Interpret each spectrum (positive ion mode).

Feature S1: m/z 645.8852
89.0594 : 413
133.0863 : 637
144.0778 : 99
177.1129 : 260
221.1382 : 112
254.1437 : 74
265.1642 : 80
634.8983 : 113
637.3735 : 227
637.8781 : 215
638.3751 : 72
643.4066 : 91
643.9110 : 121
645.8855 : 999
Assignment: Fragments with one fitting formula: 89.0594 C4H9O2+. Commonly read as 89.0594 (polyethylene glycol unit), though other structures fit. Retention time: 3.6 min.

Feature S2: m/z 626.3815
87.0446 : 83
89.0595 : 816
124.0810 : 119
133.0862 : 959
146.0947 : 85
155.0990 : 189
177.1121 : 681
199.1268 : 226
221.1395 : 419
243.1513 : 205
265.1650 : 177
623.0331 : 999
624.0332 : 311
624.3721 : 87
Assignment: Fragments with one fitting formula: 89.0595 C4H9O2+, 87.0446 C4H7O2+. Commonly read as 89.0595 (polyethylene glycol unit), though other structures fit. Retention time: 3.6 min.

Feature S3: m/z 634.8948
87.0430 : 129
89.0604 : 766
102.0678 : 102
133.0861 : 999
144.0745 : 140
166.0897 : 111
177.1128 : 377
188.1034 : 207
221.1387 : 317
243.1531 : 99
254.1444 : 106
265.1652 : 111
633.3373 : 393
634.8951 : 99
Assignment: Fragments with one fitting formula: 89.0604 C4H9O2+. Commonly read as 89.0604 (polyethylene glycol unit), though other structures fit. Retention time: 3.6 min.

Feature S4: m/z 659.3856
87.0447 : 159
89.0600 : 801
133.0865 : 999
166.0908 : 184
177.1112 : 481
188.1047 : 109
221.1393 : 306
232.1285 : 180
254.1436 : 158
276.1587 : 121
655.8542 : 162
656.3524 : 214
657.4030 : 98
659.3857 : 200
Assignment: Ion formula probably C32H51N8O7+. The call may need more than this one scan. Estimated probability 0.57. Retention time: 3.6 min.
Chance of each structure for C32H50N8O7 [M+H]+: CC(C)CC(NC(=O)C(Cc1cnc[nH]1)NC(=O)C(N)C(C)C)C(=O)N1CCCC1C(=O)N1CCCC1C(=O)N1CCCC1C(=O)O, p=0.18; CCC(C)C(NC(=O)C(Cc1cnc[nH]1)NC(=O)C(N)C(C)C)C(=O)N1CCCC1C(=O)N1CCCC1C(=O)N1CCCC1C(=O)O (in silico), p=0.03; not listed, p=0.79
Peaks: 659.3857 = C32H51N8O7+ (precursor); 276.1587 = C16H22NO3+; 232.1285 = C9H18N3O4+; 87.0447 = C4H7O2+

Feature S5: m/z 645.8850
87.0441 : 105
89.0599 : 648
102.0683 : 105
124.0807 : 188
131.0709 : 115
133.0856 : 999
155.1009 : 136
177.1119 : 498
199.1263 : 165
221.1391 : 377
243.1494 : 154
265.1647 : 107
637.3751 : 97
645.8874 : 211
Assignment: Fragments with one fitting formula: 131.0709 C6H11O3+, 89.0599 C4H9O2+, 87.0441 C4H7O2+. Commonly read as 89.0599 (polyethylene glycol unit), though other structures fit. Retention time: 3.6 min.

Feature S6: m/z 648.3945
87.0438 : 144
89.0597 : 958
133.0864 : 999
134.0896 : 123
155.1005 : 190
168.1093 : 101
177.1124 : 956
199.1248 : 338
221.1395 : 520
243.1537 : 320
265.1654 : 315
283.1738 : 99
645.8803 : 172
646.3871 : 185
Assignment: Ion formula probably C32H58NO12+. This scan alone may not settle the call. Estimated probability 0.81. Retention time: 3.7 min.
Peaks: 283.1738 = C12H27O7+; 265.1654 = C12H25O6+; 221.1395 = C10H21O5+; 89.0597 = C4H9O2+; 87.0438 = C4H7O2+

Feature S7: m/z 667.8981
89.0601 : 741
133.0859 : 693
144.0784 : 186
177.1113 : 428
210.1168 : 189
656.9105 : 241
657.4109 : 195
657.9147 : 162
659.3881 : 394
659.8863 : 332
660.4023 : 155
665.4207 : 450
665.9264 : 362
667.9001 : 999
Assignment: Fragments with one fitting formula: 89.0601 C4H9O2+. Commonly read as 89.0601 (polyethylene glycol unit), though other structures fit. Retention time: 3.7 min.

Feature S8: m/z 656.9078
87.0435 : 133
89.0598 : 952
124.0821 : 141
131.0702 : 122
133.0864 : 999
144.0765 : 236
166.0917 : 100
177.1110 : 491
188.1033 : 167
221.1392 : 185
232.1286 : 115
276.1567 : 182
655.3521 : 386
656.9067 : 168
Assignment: Fragments with one fitting formula: 144.0765 C5H10N3O2+, 89.0598 C4H9O2+, 87.0435 C4H7O2+. Commonly read as 89.0598 (polyethylene glycol unit), though other structures fit. Retention time: 3.7 min.

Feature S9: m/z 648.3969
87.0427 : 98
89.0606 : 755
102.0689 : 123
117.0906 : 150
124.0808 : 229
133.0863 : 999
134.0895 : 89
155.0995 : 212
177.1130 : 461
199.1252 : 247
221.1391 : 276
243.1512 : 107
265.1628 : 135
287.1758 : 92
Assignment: Ion formula probably C32H58NO12+. This scan alone may not settle the call. Estimated probability 0.81. Retention time: 3.7 min.
Peaks: 221.1391 = C10H21O5+; 117.0906 = C6H13O2+; 89.0606 = C4H9O2+

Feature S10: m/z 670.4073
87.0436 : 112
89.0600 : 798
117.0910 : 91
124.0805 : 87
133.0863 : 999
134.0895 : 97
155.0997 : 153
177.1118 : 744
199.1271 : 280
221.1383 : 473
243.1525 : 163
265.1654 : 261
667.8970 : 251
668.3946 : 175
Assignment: Fragments with one fitting formula: 89.0600 C4H9O2+, 87.0436 C4H7O2+. Commonly read as 89.0600 (polyethylene glycol unit), though other structures fit. Retention time: 3.7 min.

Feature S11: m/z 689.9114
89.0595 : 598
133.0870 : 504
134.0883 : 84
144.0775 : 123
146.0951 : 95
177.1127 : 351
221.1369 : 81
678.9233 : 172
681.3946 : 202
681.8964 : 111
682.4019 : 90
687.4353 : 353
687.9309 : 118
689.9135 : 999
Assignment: Fragments with one fitting formula: 89.0595 C4H9O2+. Commonly read as 89.0595 (polyethylene glycol unit), though other structures fit. Retention time: 3.7 min.

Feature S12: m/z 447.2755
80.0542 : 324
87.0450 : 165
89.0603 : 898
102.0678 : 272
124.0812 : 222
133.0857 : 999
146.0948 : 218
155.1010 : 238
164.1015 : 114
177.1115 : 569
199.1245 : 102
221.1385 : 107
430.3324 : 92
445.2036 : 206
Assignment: Ion formula probably C26H39O6+. This scan alone may not settle the call. Estimated probability 0.77. Retention time: 3.7 min.
Peaks: 87.0450 = C4H7O2+

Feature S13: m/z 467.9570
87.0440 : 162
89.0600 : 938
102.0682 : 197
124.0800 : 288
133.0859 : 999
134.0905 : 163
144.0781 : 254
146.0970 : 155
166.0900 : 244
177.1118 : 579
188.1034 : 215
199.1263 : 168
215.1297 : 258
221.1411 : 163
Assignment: Fragments with one fitting formula: 146.0970 C10H12N+, 89.0600 C4H9O2+, 87.0440 C4H7O2+. Commonly read as 89.0600 (polyethylene glycol unit), though other structures fit. Retention time: 3.7 min.

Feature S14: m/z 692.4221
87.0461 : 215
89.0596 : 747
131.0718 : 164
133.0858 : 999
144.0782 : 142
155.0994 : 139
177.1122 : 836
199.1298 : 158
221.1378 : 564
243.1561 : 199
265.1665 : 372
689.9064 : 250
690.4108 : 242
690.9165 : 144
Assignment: Ion formula probably C34H62NO13+. This scan alone may not settle the call. Estimated probability 0.87. Retention time: 3.7 min.
Peaks: 265.1665 = C15H23NO3+•; 221.1378 = C10H21O5+; 89.0596 = C4H9O2+

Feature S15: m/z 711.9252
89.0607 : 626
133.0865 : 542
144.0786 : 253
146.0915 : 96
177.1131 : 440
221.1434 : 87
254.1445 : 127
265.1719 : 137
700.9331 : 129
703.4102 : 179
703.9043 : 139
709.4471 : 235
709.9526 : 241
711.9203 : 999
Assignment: Fragments with one fitting formula: 146.0915 C5H12N3O2+, 89.0607 C4H9O2+. Commonly read as 89.0607 (polyethylene glycol unit), though other structures fit. Retention time: 3.7 min.

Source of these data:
Organism: Homo sapiens
Mass spectrometer: maXis
Study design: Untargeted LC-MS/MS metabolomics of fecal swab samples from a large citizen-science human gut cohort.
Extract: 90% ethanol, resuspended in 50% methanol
Material: feces
Study: AmericanGut3K dataset
MassIVE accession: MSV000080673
